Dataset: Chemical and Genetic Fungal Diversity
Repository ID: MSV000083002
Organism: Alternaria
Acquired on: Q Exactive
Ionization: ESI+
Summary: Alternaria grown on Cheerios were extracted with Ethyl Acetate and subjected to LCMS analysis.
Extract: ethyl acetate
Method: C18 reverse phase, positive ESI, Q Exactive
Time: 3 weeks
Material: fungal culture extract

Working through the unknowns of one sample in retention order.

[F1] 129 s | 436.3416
strong (>30%): 149.0234 [C8H5O3+]
medium (5-30%): 57.0702 [C4H9+] 71.0856 [C5H11+] 167.0341 [C8H7O4+]
weak (<5%): 64.0414 65.0228 113.1323 150.0273 272.0799 279.1585 394.3004
ID: Likely formula C26H42O4 ([M+NH4]+, ion C26H46NO4+). Likely class: Benzene and substituted derivatives.
Structure candidates for C26H42O4 [M+NH4]+, most likely first: Dinonyl phthalate, CCCCCCCCCOC(=O)c1ccccc1C(=O)OCCCCCCCCC: 0.11 | Octyl decyl phthalate, CCCCCCCCCCOC(=O)c1ccccc1C(=O)OCCCCCCCC: 0.05 | 1-O-heptyl 2-O-undecyl benzene-1,2-dicarboxylate, CCCCCCCCCCCOC(=O)c1ccccc1C(=O)OCCCCCCC: 0.04 | bis(2-ethylheptyl) benzene-1,2-dicarboxylate, CCCCCC(CC)COC(=O)c1ccccc1C(=O)OCC(CC)CCCCC: 0.03 | something else: 0.77

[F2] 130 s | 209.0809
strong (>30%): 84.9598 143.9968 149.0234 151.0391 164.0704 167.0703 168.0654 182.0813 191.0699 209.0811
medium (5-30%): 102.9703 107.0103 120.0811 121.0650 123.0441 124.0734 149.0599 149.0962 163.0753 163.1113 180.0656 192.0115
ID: Losses from the precursor: H2O to 191.0699, C2H2O to 167.0703, CH2O2 to 163.0753, C2H4O2 to 149.0599. Fragments with one fitting formula: 168.0654 C8H10NO3+, 149.0962 C10H13O+, 123.0441 C7H7O2+, 121.0650 C8H9O+.

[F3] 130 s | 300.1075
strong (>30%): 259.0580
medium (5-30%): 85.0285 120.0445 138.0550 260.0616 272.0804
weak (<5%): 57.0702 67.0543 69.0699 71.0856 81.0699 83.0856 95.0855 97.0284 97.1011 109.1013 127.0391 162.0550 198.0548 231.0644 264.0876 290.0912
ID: Likely formula C13H17NO7 ([M+H]+, ion C13H18NO7+). Some main peaks are unassigned, so the spectrum may be mixed.

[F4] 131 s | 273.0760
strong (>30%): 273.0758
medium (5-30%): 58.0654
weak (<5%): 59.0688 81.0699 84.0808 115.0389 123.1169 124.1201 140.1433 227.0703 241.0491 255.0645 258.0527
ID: Tentative composition C15H13O5+.

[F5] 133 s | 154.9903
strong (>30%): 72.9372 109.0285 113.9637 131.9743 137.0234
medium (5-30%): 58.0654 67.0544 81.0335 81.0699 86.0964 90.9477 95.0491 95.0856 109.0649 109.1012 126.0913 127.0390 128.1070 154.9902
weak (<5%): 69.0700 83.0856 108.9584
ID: Probably not a sample metabolite as such: iron adduct ion, FeC4H7N2O+.

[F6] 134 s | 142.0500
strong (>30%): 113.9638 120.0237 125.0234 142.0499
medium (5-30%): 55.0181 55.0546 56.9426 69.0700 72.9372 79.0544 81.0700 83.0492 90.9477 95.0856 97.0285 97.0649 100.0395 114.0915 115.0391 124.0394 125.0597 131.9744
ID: Ion formula C6H8NO3+; adduct and structure open. A better scan would help confirm this.

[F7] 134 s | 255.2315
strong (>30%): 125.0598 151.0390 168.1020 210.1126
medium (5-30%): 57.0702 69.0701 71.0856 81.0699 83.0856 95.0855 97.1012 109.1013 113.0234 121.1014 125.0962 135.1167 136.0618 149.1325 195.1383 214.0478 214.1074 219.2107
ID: Ion formula C16H31O2+; adduct and structure open. Some main peaks are unassigned, so the spectrum may be mixed.

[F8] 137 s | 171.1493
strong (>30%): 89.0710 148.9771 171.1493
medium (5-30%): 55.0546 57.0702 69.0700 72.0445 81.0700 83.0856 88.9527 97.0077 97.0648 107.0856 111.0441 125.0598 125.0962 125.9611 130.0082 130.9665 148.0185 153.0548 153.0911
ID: Likely formula C9H18N2O ([M+H]+, ion C9H19N2O+).

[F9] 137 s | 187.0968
strong (>30%): 57.0702 [C4H9+ (C5H6O4 lost)] 85.0285 [C4H5O2+ (C5H10O2 lost)] 102.0550 102.0914 123.0805 [C8H11O+ (CH2O2 + H2O lost)]
medium (5-30%): 58.0735 67.0544 [C5H7+ (C4H8O4 lost)] 81.0699 [C6H9+ (C3H6O4 lost)] 82.0733 83.0856 [C6H11+ (C3H4O4 lost)] 85.0648 [C5H9O+ (C4H6O3 lost)] 88.0216 95.0855 [C7H11+ (C2H4O4 lost)] 103.0583 103.0947 122.1046 123.1167 141.0912 [C8H13O2+ (CH2O2 lost)] 151.0754 [C9H11O2+ (2 H2O lost)] 168.1111 169.0866 [C9H13O3+ (H2O lost)] 181.9508
ID: Tentative composition C9H15O4+.

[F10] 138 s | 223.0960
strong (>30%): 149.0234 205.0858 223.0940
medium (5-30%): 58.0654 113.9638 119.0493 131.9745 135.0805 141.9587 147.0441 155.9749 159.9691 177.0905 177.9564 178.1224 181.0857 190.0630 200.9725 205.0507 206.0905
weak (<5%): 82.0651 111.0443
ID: Candidate ion formulas, none certain: C12H15O4+, score 0.92. If right, neutral C12H14O4, [M+H]+. Assuming C12H15O4+: assigned ions: 205.0858 C12H13O3+, 181.0857 C10H13O3+, 177.0905 C11H13O2+, 149.0234 C8H5O3+, 147.0441 C9H7O2+, 135.0805 C9H11O+, 119.0493 C8H7O+, 111.0443 C6H7O2+. Losses from the precursor: H2O to 205.0858, C2H2O to 181.0857.

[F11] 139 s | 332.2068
strong (>30%): 149.0598 [C9H9O2+ (C7H21NO4 lost)] 291.0653
medium (5-30%): 81.0700 [C6H9+] 95.0492 [C6H7O+] 95.0855 [C7H11+] 105.0335 [C7H5O+] 109.1012 [C8H13+] 113.0598 [C6H9O2+] 121.1013 [C9H13+] 123.0441 [C7H7O2+] 135.1168 [C10H15+ (C6H15NO6 lost)] 141.0545 [C7H9O3+ (C9H21NO3 lost)] 150.0630 211.1484 239.1429 268.0477 286.0592 291.0128 295.2058 308.8976 309.0752 313.2173
ID: Likely formula C16H26O6 ([M+NH4]+, ion C16H30NO6+). A better scan would help confirm this.

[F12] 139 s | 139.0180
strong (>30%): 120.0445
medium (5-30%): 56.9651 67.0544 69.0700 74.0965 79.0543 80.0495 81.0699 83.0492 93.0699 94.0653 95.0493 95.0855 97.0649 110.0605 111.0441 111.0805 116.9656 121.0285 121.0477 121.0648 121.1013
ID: Unknown.

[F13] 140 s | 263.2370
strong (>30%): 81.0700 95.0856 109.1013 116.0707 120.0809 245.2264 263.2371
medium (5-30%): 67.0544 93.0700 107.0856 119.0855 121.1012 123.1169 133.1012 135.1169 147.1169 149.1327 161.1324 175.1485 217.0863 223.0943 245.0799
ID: Losses from the precursor: H2O to 245.2264. Fragments with one fitting formula: 161.1324 C12H17+, 149.1327 C11H17+, 147.1169 C11H15+, 135.1169 C10H15+, 133.1012 C10H13+, 123.1169 C9H15+, 121.1012 C9H13+, 119.0855 C9H11+, 109.1013 C8H13+, 107.0856 C8H11+, 95.0856 C7H11+, 93.0700 C7H9+, 81.0700 C6H9+, 67.0544 C5H7+.

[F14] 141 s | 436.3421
strong (>30%): 149.0234 [C8H5O3+]
medium (5-30%): 57.0703 [C4H9+] 71.0856 [C5H11+] 167.0343 [C8H7O4+] 272.0804
weak (<5%): 70.1047 89.0601 115.1064 142.0729 150.0270 155.0704 198.1124 248.0821 299.0697 370.7126 380.3604 394.3015
ID: Likely formula C26H42O4 ([M+NH4]+, ion C26H46NO4+). Likely class: Benzene and substituted derivatives.
Structure candidates for C26H42O4 [M+NH4]+, most likely first: Dinonyl phthalate, CCCCCCCCCOC(=O)c1ccccc1C(=O)OCCCCCCCCC: 0.11 | Octyl decyl phthalate, CCCCCCCCCCOC(=O)c1ccccc1C(=O)OCCCCCCCC: 0.05 | 1-O-heptyl 2-O-undecyl benzene-1,2-dicarboxylate, CCCCCCCCCCCOC(=O)c1ccccc1C(=O)OCCCCCCC: 0.04 | bis(2-ethylheptyl) benzene-1,2-dicarboxylate, CCCCCC(CC)COC(=O)c1ccccc1C(=O)OCC(CC)CCCCC: 0.03 | something else: 0.77

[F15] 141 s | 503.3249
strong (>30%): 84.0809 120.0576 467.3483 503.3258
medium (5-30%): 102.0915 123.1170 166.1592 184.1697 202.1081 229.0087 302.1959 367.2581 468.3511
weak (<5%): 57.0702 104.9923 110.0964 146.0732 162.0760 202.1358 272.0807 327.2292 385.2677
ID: Losses from the precursor: HCl to 467.3483. Fragments with one fitting formula: 166.1592 C11H20N+, 123.1170 C9H15+, 102.0915 C5H12NO+, 84.0809 C5H10N+.

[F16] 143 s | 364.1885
strong (>30%): 120.0576 [C5H11ClN+]
medium (5-30%): 123.1169 [C9H15+] 364.1886 [C17H31ClNO5+ precursor]
weak (<5%): 80.0262 81.0700 [C6H9+] 95.0856 101.0234 121.0611 145.0497 146.0732 202.1355
ID: Likely formula C17H30ClNO5 ([M+H]+, ion C17H31ClNO5+).
Structure candidates for C17H30ClNO5 [M+H]+, most likely first: CC1(C)CC(OC(=O)CCC(=O)OCCO)CC(C)(C)N1CCCl (in silico): 0.18 | something else: 0.82

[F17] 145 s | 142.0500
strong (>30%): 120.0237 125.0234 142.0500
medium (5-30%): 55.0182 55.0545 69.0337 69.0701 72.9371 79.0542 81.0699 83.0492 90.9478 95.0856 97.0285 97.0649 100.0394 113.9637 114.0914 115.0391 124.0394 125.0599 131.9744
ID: Ion formula C6H8NO3+; adduct and structure open. A better scan would help confirm this.

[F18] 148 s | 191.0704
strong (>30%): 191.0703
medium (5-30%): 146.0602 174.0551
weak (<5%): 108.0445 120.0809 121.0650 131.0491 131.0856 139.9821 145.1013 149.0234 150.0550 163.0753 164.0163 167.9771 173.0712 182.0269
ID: Ion formula C11H11O3+; adduct and structure open. A better scan would help confirm this.

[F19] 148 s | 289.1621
strong (>30%): 151.0728 163.0727 165.0884 195.0990 [C7H11N6O+ (C3H10O3 lost)]
medium (5-30%): 177.0886 [C7H9N6+ (C3H12O4 lost)] 181.0833 225.1096 [C8H13N6O2+ (C2H8O2 lost)] 227.1251 [C8H15N6O2+ (C2H6O2 lost)] 239.1251 [C9H15N6O2+ (CH6O2 lost)] 257.1358 [C9H17N6O3+ (CH4O lost)]
weak (<5%): 55.0297 90.9767 113.0599 114.0632 164.0774 166.0911 196.1025 207.0990 [C8H11N6O+ (C2H10O3 lost)] 243.0656 247.0949 249.1074 271.0603
ID: Tentatively COCNc1nc(NCOC)nc(N(CO)COC)n1 or a related isomer (C10H20N6O4, [M+H]+). Likely class: Organooxygen compounds.
Structure candidates for C10H20N6O4 [M+H]+, most likely first: COCNc1nc(NCOC)nc(N(CO)COC)n1: 0.33 | COCN(CO)c1nc(N)nc(N(COC)COC)n1: 0.23 | something else: 0.44

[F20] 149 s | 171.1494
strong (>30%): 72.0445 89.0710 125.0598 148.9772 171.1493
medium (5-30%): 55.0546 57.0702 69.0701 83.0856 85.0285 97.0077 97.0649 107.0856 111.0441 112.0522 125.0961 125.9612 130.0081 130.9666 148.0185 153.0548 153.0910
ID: Ion formula C9H19N2O+; adduct and structure open. A better scan would help confirm this.

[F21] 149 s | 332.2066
strong (>30%): 149.0598 [C9H9O2+ (C7H21NO4 lost)]
medium (5-30%): 86.0965 95.0491 [C6H7O+] 95.0857 [C7H11+] 109.1011 [C8H13+] 113.0599 [C6H9O2+] 116.1071 121.1014 [C9H13+] 123.0443 [C7H7O2+] 191.1794 [C14H23+ (C2H7NO6 lost)] 211.1478 249.9799 267.9911 268.0493 286.0323 286.0583 287.0574 291.0645 295.2052 309.0734 313.2155 314.0258
ID: Likely formula C16H26O6 ([M+NH4]+, ion C16H30NO6+). A better scan would help confirm this.

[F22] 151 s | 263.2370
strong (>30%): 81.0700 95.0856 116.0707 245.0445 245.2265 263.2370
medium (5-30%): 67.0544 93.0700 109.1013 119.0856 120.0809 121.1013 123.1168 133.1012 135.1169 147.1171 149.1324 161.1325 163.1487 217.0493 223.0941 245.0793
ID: Losses from the precursor: H2O to 245.2265. Fragments with one fitting formula: 163.1487 C12H19+, 161.1325 C12H17+, 149.1324 C11H17+, 147.1171 C11H15+, 135.1169 C10H15+, 133.1012 C10H13+, 123.1168 C9H15+, 121.1013 C9H13+, 119.0856 C9H11+, 109.1013 C8H13+, 95.0856 C7H11+, 93.0700 C7H9+, 81.0700 C6H9+, 67.0544 C5H7+.
